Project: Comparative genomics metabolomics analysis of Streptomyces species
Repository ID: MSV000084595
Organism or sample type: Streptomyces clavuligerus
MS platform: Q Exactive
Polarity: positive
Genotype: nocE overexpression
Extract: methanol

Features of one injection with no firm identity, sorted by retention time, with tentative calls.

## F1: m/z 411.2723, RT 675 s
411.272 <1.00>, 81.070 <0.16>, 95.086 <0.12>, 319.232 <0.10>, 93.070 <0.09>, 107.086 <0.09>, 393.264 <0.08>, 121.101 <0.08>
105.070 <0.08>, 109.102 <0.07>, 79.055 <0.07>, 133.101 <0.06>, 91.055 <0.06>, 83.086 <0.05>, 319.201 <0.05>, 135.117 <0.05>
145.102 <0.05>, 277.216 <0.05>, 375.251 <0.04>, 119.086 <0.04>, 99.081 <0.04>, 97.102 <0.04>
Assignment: Neutral losses: 2 H2O to 375.251. Fragments with one fitting formula: 145.102 C11H13+, 135.117 C10H15+, 133.101 C10H13+, 121.101 C9H13+, 119.086 C9H11+, 109.102 C8H13+, 107.086 C8H11+, 105.070 C8H9+, 99.081 C6H11O+, 97.102 C7H13+, 95.086 C7H11+, 93.070 C7H9+, 91.055 C7H7+, 83.086 C6H11+, 81.070 C6H9+, 79.055 C6H7+. Possible markers: 91.055 (benzyl or tropylium). No formula scored well. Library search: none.

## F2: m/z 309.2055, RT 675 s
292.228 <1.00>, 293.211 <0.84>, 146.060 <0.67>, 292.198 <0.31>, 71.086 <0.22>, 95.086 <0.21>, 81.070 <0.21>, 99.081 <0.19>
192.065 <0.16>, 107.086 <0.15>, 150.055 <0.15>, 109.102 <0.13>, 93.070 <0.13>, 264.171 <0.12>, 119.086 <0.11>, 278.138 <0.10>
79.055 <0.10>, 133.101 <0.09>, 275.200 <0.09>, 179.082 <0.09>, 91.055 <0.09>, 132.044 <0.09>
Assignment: Best ion formula, uncertain: C18H29O4+.

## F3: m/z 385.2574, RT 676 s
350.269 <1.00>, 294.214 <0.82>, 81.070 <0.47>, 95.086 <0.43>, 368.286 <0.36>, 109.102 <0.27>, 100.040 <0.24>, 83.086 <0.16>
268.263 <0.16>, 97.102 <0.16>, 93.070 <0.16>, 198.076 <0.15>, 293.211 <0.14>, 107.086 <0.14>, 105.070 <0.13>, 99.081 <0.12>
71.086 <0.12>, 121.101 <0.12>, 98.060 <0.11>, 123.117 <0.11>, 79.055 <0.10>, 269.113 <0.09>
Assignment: Fragments with one fitting formula: 123.117 C9H15+, 121.101 C9H13+, 109.102 C8H13+, 107.086 C8H11+, 105.070 C8H9+, 100.040 C4H6NO2+, 99.081 C6H11O+, 98.060 C5H8NO+, 97.102 C7H13+, 95.086 C7H11+, 93.070 C7H9+, 83.086 C6H11+, 81.070 C6H9+, 79.055 C6H7+. No formula scored well. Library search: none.

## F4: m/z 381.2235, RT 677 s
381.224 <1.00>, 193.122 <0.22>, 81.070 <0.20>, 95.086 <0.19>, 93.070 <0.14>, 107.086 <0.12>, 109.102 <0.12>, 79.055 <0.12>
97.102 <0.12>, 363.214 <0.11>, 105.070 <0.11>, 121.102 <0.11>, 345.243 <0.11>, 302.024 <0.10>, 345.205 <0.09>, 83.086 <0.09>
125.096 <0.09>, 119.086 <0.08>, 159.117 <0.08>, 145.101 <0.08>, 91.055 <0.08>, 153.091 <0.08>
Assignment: Neutral losses: H2O to 363.214. Fragments with one fitting formula: 159.117 C12H15+, 145.101 C11H13+, 125.096 C8H13O+, 121.102 C9H13+, 119.086 C9H11+, 109.102 C8H13+, 107.086 C8H11+, 105.070 C8H9+, 97.102 C7H13+, 95.086 C7H11+, 93.070 C7H9+, 91.055 C7H7+, 81.070 C6H9+. Possible markers: 91.055 (benzyl or tropylium). Ranked ion formulas (unconfirmed): C16H33N2O8+ (score 0.32, explains 77%). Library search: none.

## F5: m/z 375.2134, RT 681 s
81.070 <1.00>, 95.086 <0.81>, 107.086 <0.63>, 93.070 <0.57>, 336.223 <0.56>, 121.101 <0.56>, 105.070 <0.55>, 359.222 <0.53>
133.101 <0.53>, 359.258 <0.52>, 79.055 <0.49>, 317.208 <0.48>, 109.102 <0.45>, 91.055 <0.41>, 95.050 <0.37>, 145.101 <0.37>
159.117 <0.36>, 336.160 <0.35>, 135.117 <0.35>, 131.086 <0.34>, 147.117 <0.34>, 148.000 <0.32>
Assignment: Fragments with one fitting formula: 159.117 C12H15+, 147.117 C11H15+, 145.101 C11H13+, 135.117 C10H15+, 133.101 C10H13+, 131.086 C10H11+, 121.101 C9H13+, 109.102 C8H13+, 107.086 C8H11+, 105.070 C8H9+, 95.086 C7H11+, 95.050 C6H7O+, 93.070 C7H9+, 91.055 C7H7+, 81.070 C6H9+. Possible markers: 91.055 (benzyl or tropylium). No formula scored well. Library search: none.

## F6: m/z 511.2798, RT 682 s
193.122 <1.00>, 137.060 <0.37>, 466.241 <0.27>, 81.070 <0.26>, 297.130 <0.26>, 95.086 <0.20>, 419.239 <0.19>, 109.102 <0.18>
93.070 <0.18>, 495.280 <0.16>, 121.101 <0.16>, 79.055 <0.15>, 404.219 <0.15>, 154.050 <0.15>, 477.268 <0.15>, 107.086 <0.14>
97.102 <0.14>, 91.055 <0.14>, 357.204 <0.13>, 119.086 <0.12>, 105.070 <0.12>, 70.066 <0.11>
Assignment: C29H39N2O6+; most likely C29H38N2O6 as [M+H]+. No structure assigned. This scan alone may not settle the call.
Peak formulas, by exact mass: 70.066 = C4H8N+; 79.055 = C6H7+; 81.070 = C6H9+; 91.055 = C7H7+; 93.070 = C7H9+; 95.086 = C7H11+; 97.102 = C7H13+; 105.070 = C8H9+; 107.086 = C8H11+; 109.102 = C8H13+; 119.086 = C9H11+; 121.101 = C9H13+; 137.060 = C8H9O2+; 154.050 = C7H8NO3+; 193.122 = C12H17O2+; 404.219 = C23H32O6+•

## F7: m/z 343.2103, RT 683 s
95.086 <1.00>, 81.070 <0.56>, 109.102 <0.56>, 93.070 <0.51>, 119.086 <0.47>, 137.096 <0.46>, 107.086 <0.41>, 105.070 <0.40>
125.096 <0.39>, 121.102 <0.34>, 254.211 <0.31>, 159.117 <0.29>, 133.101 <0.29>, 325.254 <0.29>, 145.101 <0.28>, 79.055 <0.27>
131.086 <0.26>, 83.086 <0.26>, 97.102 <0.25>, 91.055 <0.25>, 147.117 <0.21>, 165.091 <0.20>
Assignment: Fragments with one fitting formula: 165.091 C10H13O2+, 159.117 C12H15+, 147.117 C11H15+, 145.101 C11H13+, 137.096 C9H13O+, 133.101 C10H13+, 131.086 C10H11+, 125.096 C8H13O+, 121.102 C9H13+, 119.086 C9H11+, 109.102 C8H13+, 107.086 C8H11+, 105.070 C8H9+, 97.102 C7H13+, 95.086 C7H11+, 93.070 C7H9+, 91.055 C7H7+, 83.086 C6H11+, 81.070 C6H9+, 79.055 C6H7+. Possible markers: 91.055 (benzyl or tropylium). No formula scored well. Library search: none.

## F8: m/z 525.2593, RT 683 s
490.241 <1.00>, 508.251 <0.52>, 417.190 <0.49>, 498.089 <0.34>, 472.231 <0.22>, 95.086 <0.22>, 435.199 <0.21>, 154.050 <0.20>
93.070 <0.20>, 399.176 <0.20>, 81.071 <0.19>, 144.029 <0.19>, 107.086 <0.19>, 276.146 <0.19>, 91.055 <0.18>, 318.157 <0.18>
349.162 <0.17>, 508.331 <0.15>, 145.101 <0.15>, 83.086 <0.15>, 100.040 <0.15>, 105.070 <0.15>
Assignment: Fragments with one fitting formula: 154.050 C7H8NO3+, 145.101 C11H13+, 144.029 C5H6NO4+, 107.086 C8H11+, 105.070 C8H9+, 93.070 C7H9+, 91.055 C7H7+. Possible markers: 91.055 (benzyl or tropylium). No formula scored well. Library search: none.

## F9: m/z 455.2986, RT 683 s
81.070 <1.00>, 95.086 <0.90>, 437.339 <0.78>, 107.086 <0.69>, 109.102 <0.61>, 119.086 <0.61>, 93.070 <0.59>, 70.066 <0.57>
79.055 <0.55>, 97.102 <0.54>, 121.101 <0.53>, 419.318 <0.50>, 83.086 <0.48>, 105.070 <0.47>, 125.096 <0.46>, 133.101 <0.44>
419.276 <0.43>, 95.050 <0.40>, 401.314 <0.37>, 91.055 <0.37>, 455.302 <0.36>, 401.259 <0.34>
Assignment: Fragments with one fitting formula: 133.101 C10H13+, 125.096 C8H13O+, 121.101 C9H13+, 119.086 C9H11+, 109.102 C8H13+, 107.086 C8H11+, 105.070 C8H9+, 97.102 C7H13+, 95.086 C7H11+, 95.050 C6H7O+, 93.070 C7H9+, 91.055 C7H7+, 83.086 C6H11+, 81.070 C6H9+. Possible markers: 91.055 (benzyl or tropylium). No formula scored well. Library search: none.

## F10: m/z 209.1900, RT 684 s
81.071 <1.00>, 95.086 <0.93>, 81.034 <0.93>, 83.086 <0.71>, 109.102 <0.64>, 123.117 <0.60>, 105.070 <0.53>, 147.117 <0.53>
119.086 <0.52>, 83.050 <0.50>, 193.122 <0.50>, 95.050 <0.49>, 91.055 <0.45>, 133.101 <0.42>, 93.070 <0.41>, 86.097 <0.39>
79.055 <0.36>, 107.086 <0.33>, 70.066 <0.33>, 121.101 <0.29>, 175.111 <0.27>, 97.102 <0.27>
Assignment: Fragments with one fitting formula: 123.117 C9H15+, 121.101 C9H13+, 109.102 C8H13+, 107.086 C8H11+, 97.102 C7H13+, 95.086 C7H11+, 95.050 C6H7O+, 93.070 C7H9+, 83.086 C6H11+, 83.050 C5H7O+, 81.071 C6H9+, 81.034 C5H5O+. No formula scored well. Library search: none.

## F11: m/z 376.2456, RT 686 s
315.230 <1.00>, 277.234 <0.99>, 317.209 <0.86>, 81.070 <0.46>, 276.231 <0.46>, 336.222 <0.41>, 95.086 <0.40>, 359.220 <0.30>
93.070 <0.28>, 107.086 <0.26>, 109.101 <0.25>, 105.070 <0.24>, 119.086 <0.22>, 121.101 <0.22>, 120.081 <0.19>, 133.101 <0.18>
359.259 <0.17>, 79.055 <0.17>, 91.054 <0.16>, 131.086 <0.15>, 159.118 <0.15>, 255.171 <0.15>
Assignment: Best ion formula, uncertain: C20H35NNaO4+.
Peak formulas, by exact mass: 79.055 = C6H7+; 81.070 = C6H9+; 91.054 = C7H7+; 93.070 = C7H9+; 95.086 = C7H11+; 105.070 = C8H9+; 107.086 = C8H11+; 109.101 = C8H13+; 119.086 = C9H11+; 120.081 = C8H10N+; 121.101 = C9H13+; 131.086 = C10H11+; 133.101 = C10H13+; 159.118 = C12H15+; 255.171 = C16H24NaO+; 276.231 = C16H31NNaO+; 315.230 = C19H32NaO2+; 317.209 = C18H30NaO3+; 359.220 = C20H32NaO4+

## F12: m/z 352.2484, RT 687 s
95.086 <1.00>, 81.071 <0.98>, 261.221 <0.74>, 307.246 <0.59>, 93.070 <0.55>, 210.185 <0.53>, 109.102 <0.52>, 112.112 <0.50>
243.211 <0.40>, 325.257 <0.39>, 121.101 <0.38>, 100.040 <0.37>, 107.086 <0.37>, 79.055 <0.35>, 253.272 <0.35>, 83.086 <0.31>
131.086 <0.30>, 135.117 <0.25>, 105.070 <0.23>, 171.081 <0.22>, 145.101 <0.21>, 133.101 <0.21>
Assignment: Best ion formula, uncertain: C20H34NO4+.
Peak formulas, by exact mass: 79.055 = C6H7+; 81.071 = C6H9+; 83.086 = C6H11+; 93.070 = C7H9+; 95.086 = C7H11+; 105.070 = C8H9+; 107.086 = C8H11+; 109.102 = C8H13+; 121.101 = C9H13+; 131.086 = C10H11+; 133.101 = C10H13+; 135.117 = C10H15+; 145.101 = C11H13+; 171.081 = C12H11O+; 210.185 = C13H24NO+; 243.211 = C18H27+; 261.221 = C18H29O+

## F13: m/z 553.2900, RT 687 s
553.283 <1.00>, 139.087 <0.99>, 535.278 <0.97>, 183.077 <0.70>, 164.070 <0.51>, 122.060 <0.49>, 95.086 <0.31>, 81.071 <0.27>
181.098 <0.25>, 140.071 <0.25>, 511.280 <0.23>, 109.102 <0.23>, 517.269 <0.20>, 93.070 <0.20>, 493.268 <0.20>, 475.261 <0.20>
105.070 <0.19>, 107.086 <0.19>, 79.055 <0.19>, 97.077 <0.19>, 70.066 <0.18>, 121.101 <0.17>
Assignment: Neutral losses: 2 H2O to 517.269, C2H2O to 511.280. Fragments with one fitting formula: 140.071 C7H10NO2+, 139.087 C7H11N2O+, 122.060 C7H8NO+, 121.101 C9H13+, 109.102 C8H13+, 107.086 C8H11+, 105.070 C8H9+, 97.077 C5H9N2+, 95.086 C7H11+, 93.070 C7H9+. No formula scored well. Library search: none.

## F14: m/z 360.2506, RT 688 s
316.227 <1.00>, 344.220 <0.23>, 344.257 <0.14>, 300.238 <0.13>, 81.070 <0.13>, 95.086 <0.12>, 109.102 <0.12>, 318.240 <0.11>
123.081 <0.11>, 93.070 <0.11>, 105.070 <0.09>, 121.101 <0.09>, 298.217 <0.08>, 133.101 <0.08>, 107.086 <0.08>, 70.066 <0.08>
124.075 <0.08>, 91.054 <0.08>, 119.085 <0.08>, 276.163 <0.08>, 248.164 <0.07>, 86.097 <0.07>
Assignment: Best ion formula, uncertain: C20H35NNaO3+. This ion alone may not settle the call.

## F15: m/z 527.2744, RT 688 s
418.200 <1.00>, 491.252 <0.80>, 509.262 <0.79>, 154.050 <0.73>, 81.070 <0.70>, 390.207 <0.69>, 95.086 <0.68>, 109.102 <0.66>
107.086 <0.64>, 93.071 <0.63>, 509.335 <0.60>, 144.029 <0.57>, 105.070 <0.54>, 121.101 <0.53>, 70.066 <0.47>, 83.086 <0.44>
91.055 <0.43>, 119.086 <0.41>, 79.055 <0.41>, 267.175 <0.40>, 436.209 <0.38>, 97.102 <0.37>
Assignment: Best ion formula, uncertain: C29H39N2O7+. This ion alone may not settle the call.
Peak formulas, by exact mass: 70.066 = C4H8N+; 79.055 = C6H7+; 81.070 = C6H9+; 83.086 = C6H11+; 91.055 = C7H7+; 93.071 = C7H9+; 95.086 = C7H11+; 97.102 = C7H13+; 105.070 = C8H9+; 107.086 = C8H11+; 109.102 = C8H13+; 119.086 = C9H11+; 121.101 = C9H13+; 144.029 = C5H6NO4+; 154.050 = C7H8NO3+; 267.175 = C19H23O+; 390.207 = C25H28NO3+; 418.200 = C23H30O7+•

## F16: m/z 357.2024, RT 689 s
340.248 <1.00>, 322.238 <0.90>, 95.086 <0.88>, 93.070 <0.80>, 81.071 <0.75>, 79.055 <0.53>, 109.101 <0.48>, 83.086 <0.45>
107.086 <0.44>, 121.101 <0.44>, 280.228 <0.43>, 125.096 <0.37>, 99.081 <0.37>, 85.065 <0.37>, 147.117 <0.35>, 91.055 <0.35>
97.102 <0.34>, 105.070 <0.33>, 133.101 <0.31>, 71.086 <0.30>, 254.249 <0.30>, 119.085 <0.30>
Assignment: Fragments with one fitting formula: 147.117 C11H15+, 133.101 C10H13+, 125.096 C8H13O+, 121.101 C9H13+, 119.085 C9H11+, 109.101 C8H13+, 107.086 C8H11+, 105.070 C8H9+, 99.081 C6H11O+, 97.102 C7H13+, 95.086 C7H11+, 93.070 C7H9+, 91.055 C7H7+, 85.065 C5H9O+, 83.086 C6H11+, 81.071 C6H9+. Possible markers: 91.055 (benzyl or tropylium). No formula scored well. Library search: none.

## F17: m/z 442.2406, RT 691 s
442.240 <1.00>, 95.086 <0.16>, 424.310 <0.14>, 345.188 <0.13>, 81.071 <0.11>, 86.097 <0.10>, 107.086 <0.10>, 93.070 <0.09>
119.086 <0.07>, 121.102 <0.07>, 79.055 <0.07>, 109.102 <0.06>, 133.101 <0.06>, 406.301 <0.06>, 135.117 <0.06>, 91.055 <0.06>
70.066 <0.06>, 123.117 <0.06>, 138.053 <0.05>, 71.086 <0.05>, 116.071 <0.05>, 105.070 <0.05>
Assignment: Fragments with one fitting formula: 135.117 C10H15+, 133.101 C10H13+, 123.117 C9H15+, 121.102 C9H13+, 119.086 C9H11+, 116.071 C5H10NO2+, 109.102 C8H13+, 107.086 C8H11+, 105.070 C8H9+, 95.086 C7H11+, 93.070 C7H9+, 91.055 C7H7+, 79.055 C6H7+. Possible markers: 91.055 (benzyl or tropylium). No formula scored well. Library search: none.

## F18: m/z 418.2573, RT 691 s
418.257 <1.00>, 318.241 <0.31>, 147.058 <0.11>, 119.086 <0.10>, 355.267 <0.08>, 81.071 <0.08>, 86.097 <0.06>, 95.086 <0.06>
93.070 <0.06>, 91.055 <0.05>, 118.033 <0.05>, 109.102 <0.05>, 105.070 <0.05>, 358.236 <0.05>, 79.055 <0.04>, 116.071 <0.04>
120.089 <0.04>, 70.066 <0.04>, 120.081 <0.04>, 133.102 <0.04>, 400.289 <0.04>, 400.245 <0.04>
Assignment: Neutral losses: C2H4O2 to 358.236. Fragments with one fitting formula: 133.102 C10H13+, 120.081 C8H10N+, 119.086 C9H11+, 116.071 C5H10NO2+, 109.102 C8H13+, 105.070 C8H9+, 95.086 C7H11+, 93.070 C7H9+, 86.097 C5H12N+. Possible markers: 86.097 (leucine or isoleucine immonium). No formula scored well. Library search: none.

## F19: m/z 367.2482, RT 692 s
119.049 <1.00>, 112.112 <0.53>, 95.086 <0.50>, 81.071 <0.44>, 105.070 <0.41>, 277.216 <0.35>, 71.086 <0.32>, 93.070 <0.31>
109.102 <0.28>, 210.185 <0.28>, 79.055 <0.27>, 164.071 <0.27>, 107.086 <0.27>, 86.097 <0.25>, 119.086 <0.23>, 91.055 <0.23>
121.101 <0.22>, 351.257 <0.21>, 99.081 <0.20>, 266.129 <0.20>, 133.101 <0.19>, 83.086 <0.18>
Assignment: Fragments with one fitting formula: 133.101 C10H13+, 121.101 C9H13+, 119.086 C9H11+, 112.112 C7H14N+, 109.102 C8H13+, 107.086 C8H11+, 105.070 C8H9+, 99.081 C6H11O+, 95.086 C7H11+, 93.070 C7H9+, 91.055 C7H7+, 86.097 C5H12N+, 83.086 C6H11+. Possible markers: 91.055 (benzyl or tropylium), 86.097 (leucine or isoleucine immonium). No formula scored well. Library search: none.

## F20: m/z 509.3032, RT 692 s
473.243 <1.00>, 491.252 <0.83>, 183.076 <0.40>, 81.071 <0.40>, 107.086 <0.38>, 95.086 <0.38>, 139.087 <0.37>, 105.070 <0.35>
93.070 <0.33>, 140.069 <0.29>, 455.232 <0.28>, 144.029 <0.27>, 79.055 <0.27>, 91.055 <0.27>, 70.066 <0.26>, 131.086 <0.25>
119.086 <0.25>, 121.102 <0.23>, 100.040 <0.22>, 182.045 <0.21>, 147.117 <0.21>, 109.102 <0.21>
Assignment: Fragments with one fitting formula: 147.117 C11H15+, 144.029 C5H6NO4+, 139.087 C7H11N2O+, 131.086 C10H11+, 121.102 C9H13+, 119.086 C9H11+, 109.102 C8H13+, 107.086 C8H11+, 105.070 C8H9+, 100.040 C4H6NO2+, 95.086 C7H11+, 93.070 C7H9+, 91.055 C7H7+, 81.071 C6H9+, 79.055 C6H7+. Possible markers: 91.055 (benzyl or tropylium). No formula scored well. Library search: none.

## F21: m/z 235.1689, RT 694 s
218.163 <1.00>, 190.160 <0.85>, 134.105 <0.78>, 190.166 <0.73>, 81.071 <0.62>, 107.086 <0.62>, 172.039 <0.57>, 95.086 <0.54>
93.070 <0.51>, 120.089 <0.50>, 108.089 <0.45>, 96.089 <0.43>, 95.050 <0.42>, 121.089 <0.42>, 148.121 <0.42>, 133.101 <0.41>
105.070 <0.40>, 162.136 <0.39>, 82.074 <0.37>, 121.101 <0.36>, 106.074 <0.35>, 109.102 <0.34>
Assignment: Fragments with one fitting formula: 133.101 C10H13+, 121.101 C9H13+, 109.102 C8H13+, 107.086 C8H11+, 105.070 C8H9+, 95.086 C7H11+, 95.050 C6H7O+, 93.070 C7H9+. No formula scored well. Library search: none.

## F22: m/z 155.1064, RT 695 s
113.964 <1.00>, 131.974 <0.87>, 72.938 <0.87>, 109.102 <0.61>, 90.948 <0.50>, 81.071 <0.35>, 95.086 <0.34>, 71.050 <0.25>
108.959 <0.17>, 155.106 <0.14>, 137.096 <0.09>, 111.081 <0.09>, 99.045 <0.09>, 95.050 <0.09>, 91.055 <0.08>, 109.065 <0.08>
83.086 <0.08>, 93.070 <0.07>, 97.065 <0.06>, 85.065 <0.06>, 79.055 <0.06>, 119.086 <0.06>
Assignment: C9H15O2+; most likely C9H14O2 as [M+H]+. No structure assigned. Some main peaks are unassigned, so the spectrum may be mixed.
